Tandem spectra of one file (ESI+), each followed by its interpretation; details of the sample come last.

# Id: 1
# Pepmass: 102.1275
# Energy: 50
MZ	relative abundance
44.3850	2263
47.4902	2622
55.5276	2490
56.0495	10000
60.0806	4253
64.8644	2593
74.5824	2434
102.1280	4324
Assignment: C6H16N+; most likely C6H15N as [M+H]+. No structure assigned. The spectrum may be mixed. Elutes at 1.2 min.

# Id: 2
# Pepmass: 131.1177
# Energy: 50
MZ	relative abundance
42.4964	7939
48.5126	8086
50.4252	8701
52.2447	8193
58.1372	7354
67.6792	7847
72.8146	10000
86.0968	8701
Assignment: Ion formula C6H15N2O+; adduct and structure open. This scan alone may not settle the call. Some main peaks are unassigned, so the spectrum may be mixed. Elutes at 1.2 min.

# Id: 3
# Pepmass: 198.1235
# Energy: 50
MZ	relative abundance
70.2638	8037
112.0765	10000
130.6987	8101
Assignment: Tentative composition C9H16N3O2+. This scan alone may not settle the call. Some main peaks are unassigned, so the spectrum may be mixed. Elutes at 1.2 min.

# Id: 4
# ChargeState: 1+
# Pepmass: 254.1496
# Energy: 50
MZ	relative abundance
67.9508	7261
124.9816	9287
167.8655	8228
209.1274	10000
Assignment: Ion formula C12H20N3O3+; adduct and structure open. This scan alone may not settle the call. Some main peaks are unassigned, so the spectrum may be mixed. Elutes at 1.2 min.

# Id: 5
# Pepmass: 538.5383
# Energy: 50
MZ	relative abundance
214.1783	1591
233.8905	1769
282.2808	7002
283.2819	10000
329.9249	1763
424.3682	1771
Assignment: Ion formula C34H69N2O2+; adduct and structure open. What was isolated is the M+1 isotope of that ion. Elutes at 1.3 min.

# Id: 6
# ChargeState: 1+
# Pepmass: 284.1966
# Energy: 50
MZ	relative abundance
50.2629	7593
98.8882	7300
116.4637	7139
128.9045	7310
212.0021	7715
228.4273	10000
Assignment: Tentative composition C14H26N3O3+. This ion alone may not settle the call. Some main peaks are unassigned, so the spectrum may be mixed. Elutes at 1.3 min.

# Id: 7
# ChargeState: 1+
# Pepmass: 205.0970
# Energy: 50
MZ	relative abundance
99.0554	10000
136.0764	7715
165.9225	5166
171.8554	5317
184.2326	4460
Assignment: Tentative composition C11H13N2O2+. Elutes at 1.3 min.
Annotated peaks: 99.0554 = C4H7N2O+ (C7H6O lost); 136.0764 = C8H10NO+ (C3H3NO lost)

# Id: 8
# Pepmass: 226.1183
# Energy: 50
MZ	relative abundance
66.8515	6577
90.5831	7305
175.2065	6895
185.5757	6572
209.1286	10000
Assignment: Ion formula C10H16N3O3+; adduct and structure open. This ion alone may not settle the call. Some main peaks are unassigned, so the spectrum may be mixed. The spectrum may be mixed. Elutes at 1.3 min.

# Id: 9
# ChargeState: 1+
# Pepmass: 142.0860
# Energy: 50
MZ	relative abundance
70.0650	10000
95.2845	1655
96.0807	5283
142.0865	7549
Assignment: Ion formula C7H12NO2+; adduct and structure open. Elutes at 1.3 min.
Annotated peaks: 70.0650 = C4H8N+ (C3H4O2 lost); 96.0807 = C6H10N+ (CH2O2 lost); 142.0865 = precursor
Structure candidates for C7H11NO2 [M+H]+, most likely first: CC1OC(=O)C2CCCN12: 0.14; not listed: 0.86

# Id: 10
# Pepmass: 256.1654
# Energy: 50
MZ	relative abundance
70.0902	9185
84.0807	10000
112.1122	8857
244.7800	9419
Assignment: Tentative composition C12H22N3O3+. This scan alone may not settle the call. Elutes at 1.3 min.
Annotated peaks: 84.0807 = C5H10N+ (C7H12N2O3 lost); 112.1122 = C7H14N+ (C5H8N2O3 lost)

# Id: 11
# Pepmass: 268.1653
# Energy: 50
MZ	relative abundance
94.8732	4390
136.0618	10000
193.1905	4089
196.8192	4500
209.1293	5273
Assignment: Tentative composition C13H22N3O3+. This ion alone may not settle the call. Elutes at 1.3 min.

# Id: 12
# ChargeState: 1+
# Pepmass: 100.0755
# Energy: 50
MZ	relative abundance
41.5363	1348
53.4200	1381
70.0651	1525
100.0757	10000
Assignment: Ion formula C5H10NO+; adduct and structure open. May be an in-source fragment. Elutes at 1.3 min.

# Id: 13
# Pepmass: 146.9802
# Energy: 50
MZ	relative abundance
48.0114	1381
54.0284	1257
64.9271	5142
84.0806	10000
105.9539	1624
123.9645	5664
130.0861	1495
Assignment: Unassigned. The spectrum may be mixed. Elutes at 1.4 min.

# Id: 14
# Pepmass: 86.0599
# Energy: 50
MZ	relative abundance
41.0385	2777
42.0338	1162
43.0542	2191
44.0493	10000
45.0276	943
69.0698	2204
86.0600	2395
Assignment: C4H8NO+; most likely C4H7NO as [M+H]+. No structure assigned. The spectrum may be mixed. Elutes at 1.4 min.
Annotated peaks: 41.0385 = C3H5+ (CH3NO lost); 42.0338 = C2H4N+ (C2H4O lost); 43.0542 = C3H7+ (HNCO lost); 44.0493 = C2H6N+ (C2H2O lost); 86.0600 = precursor

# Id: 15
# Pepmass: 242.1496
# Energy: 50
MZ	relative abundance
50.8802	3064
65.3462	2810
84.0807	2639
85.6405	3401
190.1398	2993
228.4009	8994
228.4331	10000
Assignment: Ion formula C11H20N3O3+; adduct and structure open. This ion alone may not settle the call. Some main peaks are unassigned, so the spectrum may be mixed. The spectrum may be mixed. Elutes at 1.4 min.

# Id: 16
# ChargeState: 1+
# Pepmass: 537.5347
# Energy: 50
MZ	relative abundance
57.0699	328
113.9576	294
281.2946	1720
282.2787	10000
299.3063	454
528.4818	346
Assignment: Tentatively N-[2-(hexadecanoylamino)ethyl]hexadecanamide, CCCCCCCCCCCCCCCC(=O)NCCNC(=O)CCCCCCCCCCCCCCC or a related isomer (C34H68N2O2, [M+H]+). Likely class: Fatty Acyls. Elutes at 1.5 min.
Annotated peaks: 281.2946 = C18H37N2+; 282.2787 = C18H36NO+; 299.3063 = C18H39N2O+
Structure candidates for C34H68N2O2 [M+H]+, most likely first: N-[2-(hexadecanoylamino)ethyl]hexadecanamide, CCCCCCCCCCCCCCCC(=O)NCCNC(=O)CCCCCCCCCCCCCCC: 0.42; 2-hexyl-N-[2-(2-hexyldecanoylamino)ethyl]decanamide, CCCCCCCCC(CCCCCC)C(=O)NCCNC(=O)C(CCCCCC)CCCCCCCC: 0.04; not listed: 0.54

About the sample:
Instrument: Thermo Orbitrap Exploris 240
Run type: blank
Sample: material: Bacterial cells
Study: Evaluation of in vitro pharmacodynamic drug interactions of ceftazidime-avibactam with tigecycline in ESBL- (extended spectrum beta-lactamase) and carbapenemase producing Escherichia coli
